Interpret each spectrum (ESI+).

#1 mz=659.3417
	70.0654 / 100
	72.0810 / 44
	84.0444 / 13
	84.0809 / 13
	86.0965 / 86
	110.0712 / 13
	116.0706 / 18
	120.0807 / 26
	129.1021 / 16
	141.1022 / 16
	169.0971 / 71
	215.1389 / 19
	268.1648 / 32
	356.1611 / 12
C32H47N6O9+; most likely C32H46N6O9 as [M+H]+. No structure assigned. This scan alone may not settle the call. Estimated probability 0.81. Eluted at 161 s.
Fragment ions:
  70.0654: C4H8N+
  72.0810: C4H10N+
  84.0444: C4H6NO+
  84.0809: C5H10N+
  86.0965: C5H12N+
  110.0712: C5H8N3+
  116.0706: C5H10NO2+
  120.0807: C8H10N+
  129.1021: C6H13N2O+
  141.1022: C7H13N2O+
  169.0971: C8H13N2O2+
  215.1389: C10H19N2O3+
  268.1648: C13H22N3O3+
  356.1611: C19H22N3O4+

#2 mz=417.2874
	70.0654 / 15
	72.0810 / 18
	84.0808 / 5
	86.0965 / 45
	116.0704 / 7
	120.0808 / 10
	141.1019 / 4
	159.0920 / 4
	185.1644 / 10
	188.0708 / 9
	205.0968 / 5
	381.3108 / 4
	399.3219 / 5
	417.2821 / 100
Low-mass fragments fit 120.0808 C8H10N+, 116.0704 C5H10NO2+, 86.0965 C5H12N+, 84.0808 C5H10N+, 72.0810 C4H10N+, 70.0654 C4H8N+. Candidate ion formulas, none certain: C21H42N2O4P+, score 0.28. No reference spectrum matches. Eluted at 159 s.

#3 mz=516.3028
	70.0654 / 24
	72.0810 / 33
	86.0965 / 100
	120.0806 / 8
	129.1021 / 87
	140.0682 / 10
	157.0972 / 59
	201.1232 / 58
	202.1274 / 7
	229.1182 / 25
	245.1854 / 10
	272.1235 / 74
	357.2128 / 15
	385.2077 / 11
C23H42N5O8+; most likely C23H41N5O8 as [M+H]+. No structure assigned. Estimated probability 0.85. Eluted at 161 s.
Fragment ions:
  70.0654: C4H8N+
  72.0810: C4H10N+
  86.0965: C5H12N+
  120.0806: C8H10N+
  129.1021: C6H13N2O+
  157.0972: C7H13N2O2+
  201.1232: C9H17N2O3+
  229.1182: C10H17N2O4+
  245.1854: C12H25N2O3+
  272.1235: C11H18N3O5+
  357.2128: C16H29N4O5+ (loss of C7H13NO3)
  385.2077: C17H29N4O6+ (loss of C6H13NO2)

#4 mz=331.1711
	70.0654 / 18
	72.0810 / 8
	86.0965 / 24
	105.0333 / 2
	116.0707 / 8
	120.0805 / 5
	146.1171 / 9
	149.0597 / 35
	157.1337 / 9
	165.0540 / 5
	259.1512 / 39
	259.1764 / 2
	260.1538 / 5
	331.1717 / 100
Low-mass fragments fit 120.0805 C8H10N+, 116.0707 C5H10NO2+, 86.0965 C5H12N+, 72.0810 C4H10N+, 70.0654 C4H8N+. No confident formula. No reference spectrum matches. Eluted at 162 s.

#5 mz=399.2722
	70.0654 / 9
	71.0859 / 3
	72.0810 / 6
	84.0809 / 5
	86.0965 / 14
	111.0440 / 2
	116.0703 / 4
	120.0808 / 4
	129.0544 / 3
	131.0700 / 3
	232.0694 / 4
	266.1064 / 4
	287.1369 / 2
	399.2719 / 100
Low-mass fragments fit 120.0808 C8H10N+, 116.0703 C5H10NO2+, 86.0965 C5H12N+, 84.0809 C5H10N+, 72.0810 C4H10N+, 71.0859 C5H11+, 70.0654 C4H8N+. No confident formula. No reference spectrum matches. Eluted at 161 s.

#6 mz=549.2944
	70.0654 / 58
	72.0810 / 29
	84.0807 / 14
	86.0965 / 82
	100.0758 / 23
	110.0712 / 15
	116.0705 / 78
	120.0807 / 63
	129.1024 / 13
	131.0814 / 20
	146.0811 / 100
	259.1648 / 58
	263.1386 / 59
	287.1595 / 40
C27H41N4O8+; most likely C27H40N4O8 as [M+H]+. No structure assigned. Estimated probability 0.71. Eluted at 160 s.
Fragment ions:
  70.0654: C4H8N+
  72.0810: C4H10N+
  84.0807: C5H10N+
  86.0965: C5H12N+
  100.0758: C5H10NO+
  110.0712: C5H8N3+
  116.0705: C5H10NO2+
  120.0807: C8H10N+
  129.1024: C6H13N2O+
  131.0814: C5H11N2O2+
  146.0811: C6H12NO3+
  259.1648: C12H23N2O4+
  263.1386: C14H19N2O3+
  287.1595: C13H23N2O5+

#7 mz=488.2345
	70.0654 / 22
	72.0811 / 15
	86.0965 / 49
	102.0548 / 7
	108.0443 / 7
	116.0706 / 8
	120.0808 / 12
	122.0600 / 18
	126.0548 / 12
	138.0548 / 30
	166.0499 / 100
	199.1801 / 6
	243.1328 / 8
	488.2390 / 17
Low-mass fragments fit 120.0808 C8H10N+, 116.0706 C5H10NO2+, 102.0548 C4H8NO2+, 86.0965 C5H12N+, 72.0811 C4H10N+, 70.0654 C4H8N+. No confident formula. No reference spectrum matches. Eluted at 159 s.

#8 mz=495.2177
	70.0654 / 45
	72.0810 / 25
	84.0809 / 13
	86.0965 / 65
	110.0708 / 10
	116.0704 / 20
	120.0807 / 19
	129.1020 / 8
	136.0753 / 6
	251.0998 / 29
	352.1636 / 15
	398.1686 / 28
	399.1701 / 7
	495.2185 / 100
C24H32N4NaO6+; most likely C24H32N4O6 as [M+Na]+. No structure assigned. This scan alone may not settle the call. Estimated probability 0.72. Eluted at 160 s.
Fragment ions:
  70.0654: C4H8N+
  72.0810: C4H10N+
  84.0809: C5H10N+
  86.0965: C5H12N+
  110.0708: C5H8N3+
  116.0704: C5H10NO2+
  120.0807: C8H10N+
  129.1020: C6H13N2O+
  136.0753: C8H10NO+
  495.2185: C24H32N4NaO6+ (precursor)

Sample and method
Species: Mus musculus
Mass spectrometer: Q Exactive
Run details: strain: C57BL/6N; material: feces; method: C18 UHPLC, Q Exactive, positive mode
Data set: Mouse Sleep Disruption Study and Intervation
